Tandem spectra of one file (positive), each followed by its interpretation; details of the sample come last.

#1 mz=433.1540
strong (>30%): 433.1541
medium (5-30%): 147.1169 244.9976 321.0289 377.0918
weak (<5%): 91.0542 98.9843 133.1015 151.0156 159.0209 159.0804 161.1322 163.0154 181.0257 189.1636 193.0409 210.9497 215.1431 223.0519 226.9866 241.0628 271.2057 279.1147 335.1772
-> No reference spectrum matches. Formula: undetermined. Losses from the precursor: C4H8 to 377.0918. Small ions: 147.1169 C11H15+. It comes off at 1150 s.

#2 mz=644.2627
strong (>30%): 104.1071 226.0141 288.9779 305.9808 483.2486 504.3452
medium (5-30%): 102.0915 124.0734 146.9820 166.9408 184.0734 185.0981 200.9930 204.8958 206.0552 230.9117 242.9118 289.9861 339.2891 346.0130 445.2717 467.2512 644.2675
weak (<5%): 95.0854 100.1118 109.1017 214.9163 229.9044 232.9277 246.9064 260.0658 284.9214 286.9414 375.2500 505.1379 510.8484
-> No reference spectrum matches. Formula: undetermined. Small ions: 104.1071 C5H14NO+, 102.0915 C5H12NO+. Often a marker: 104.1071 (choline); isomers are possible. It comes off at 1128 s.

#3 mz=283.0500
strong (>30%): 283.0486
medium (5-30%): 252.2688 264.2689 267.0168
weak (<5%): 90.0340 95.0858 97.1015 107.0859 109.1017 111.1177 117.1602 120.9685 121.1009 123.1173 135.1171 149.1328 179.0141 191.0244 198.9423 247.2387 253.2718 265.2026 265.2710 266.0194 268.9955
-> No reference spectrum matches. Formula: undetermined. Small ions: 107.0859 C8H11+, 97.1015 C7H13+, 95.0858 C7H11+, 90.0340 C6H4N+. It comes off at 1172 s.

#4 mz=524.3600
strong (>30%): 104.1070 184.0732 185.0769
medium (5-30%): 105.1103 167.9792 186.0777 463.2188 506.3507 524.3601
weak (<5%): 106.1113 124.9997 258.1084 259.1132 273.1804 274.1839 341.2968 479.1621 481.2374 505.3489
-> Tentative composition C26H53NO7P+. The selected precursor is its M+2 isotope peak. Confidence 0.80. It comes off at 1140 s.

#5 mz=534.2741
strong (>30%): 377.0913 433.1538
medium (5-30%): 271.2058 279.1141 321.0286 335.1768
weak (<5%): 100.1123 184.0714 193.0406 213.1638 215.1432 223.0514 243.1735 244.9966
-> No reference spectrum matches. Formula: undetermined. It comes off at 1151 s.

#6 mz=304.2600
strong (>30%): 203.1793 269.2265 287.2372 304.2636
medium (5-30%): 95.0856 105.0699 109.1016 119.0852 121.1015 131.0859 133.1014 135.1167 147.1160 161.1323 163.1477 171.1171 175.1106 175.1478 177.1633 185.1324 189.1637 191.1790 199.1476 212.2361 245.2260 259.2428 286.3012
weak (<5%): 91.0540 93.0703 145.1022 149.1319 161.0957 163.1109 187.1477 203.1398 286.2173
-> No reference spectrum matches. Formula: undetermined. Small ions: 109.1016 C8H13+, 95.0856 C7H11+. It comes off at 1212 s.

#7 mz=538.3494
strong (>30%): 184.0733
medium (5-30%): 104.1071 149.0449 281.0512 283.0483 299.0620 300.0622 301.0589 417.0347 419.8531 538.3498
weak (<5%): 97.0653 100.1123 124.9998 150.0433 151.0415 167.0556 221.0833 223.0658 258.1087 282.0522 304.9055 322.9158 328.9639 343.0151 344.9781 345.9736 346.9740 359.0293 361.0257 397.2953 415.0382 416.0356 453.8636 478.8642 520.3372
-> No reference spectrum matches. Formula candidates: C26H53NO8P+ (56% of fragment height). Top candidate: [M+H]+ of C26H52NO8P. Assuming C26H53NO8P+: peaks explained: 184.0733 C5H15NO4P+, 149.0449 C5H9O5+, 104.1071 C5H14NO+. It comes off at 1133 s.

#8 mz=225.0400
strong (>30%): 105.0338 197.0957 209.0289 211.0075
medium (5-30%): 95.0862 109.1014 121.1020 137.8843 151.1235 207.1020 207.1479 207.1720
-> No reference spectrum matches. Formula: undetermined. It comes off at 1162 s.

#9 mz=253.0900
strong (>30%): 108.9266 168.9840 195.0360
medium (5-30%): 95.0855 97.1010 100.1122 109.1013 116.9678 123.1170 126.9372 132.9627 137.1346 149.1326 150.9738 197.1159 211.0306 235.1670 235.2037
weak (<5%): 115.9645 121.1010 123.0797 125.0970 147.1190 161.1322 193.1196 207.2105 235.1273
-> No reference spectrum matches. Formula: undetermined. Small ions: 149.1326 C11H17+, 123.1170 C9H15+, 109.1013 C8H13+, 97.1010 C7H13+, 95.0855 C7H11+. It comes off at 1200 s.

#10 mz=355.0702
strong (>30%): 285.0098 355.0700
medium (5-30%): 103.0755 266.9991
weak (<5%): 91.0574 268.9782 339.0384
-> Reads as siloxane background ion. Confidence 0.95. It comes off at 1160 s.

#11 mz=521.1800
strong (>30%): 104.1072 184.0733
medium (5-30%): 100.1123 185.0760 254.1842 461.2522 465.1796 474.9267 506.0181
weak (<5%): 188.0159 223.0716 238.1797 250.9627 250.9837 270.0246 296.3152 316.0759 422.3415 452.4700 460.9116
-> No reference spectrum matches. Formula: undetermined. Small ions: 104.1072 C5H14NO+, 100.1123 C6H14N+. Often a marker: 104.1072 (choline); isomers are possible. It comes off at 1161 s.

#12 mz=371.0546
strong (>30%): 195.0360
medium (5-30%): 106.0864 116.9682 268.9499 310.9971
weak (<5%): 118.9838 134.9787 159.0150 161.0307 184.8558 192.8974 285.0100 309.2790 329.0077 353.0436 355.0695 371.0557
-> Reads as metal adduct ion. Confidence 0.78. It comes off at 1218 s.

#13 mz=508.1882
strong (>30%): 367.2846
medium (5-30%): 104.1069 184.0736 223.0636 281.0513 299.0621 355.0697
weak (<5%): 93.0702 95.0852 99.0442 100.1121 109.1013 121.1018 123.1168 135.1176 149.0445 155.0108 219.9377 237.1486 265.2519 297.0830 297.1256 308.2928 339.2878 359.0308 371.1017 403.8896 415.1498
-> Reads as siloxane background ion. Confidence 0.95. It comes off at 1143 s.

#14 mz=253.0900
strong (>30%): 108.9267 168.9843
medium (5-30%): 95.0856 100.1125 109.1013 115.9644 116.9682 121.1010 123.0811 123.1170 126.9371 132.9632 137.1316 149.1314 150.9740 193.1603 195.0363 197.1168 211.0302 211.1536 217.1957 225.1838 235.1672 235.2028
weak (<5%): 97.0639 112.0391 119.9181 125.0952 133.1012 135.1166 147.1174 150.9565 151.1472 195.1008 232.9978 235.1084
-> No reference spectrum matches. Formula: undetermined. Small ions: 123.1170 C9H15+, 123.0811 C8H11O+, 121.1010 C9H13+, 109.1013 C8H13+, 95.0856 C7H11+. It comes off at 1118 s.

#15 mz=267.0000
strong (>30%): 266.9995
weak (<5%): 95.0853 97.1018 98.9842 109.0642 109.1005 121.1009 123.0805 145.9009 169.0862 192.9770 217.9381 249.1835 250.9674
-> Reads as inorganic or metal-containing ion. A better scan would help confirm this. Confidence 0.78. It comes off at 1165 s.

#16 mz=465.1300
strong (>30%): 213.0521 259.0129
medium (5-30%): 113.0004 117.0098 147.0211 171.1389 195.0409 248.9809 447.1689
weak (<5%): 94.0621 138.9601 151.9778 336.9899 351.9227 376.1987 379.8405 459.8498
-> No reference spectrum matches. Formula candidates: C19H26N2NaO8S+ (75% of fragment height). Small ions: 171.1389 C10H19O2+. It comes off at 1156 s.

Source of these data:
Sample origin: Mus musculus
Acquired on: LTQ Orbitrap Velos
This injection: material: lung; method: lipidomics LC-MS/MS positive mode, LTQ Orbitrap Velos; time: 1 days
Title: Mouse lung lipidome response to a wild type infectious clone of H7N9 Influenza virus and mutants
Keywords: omics, lipidomics, H7N9
Repository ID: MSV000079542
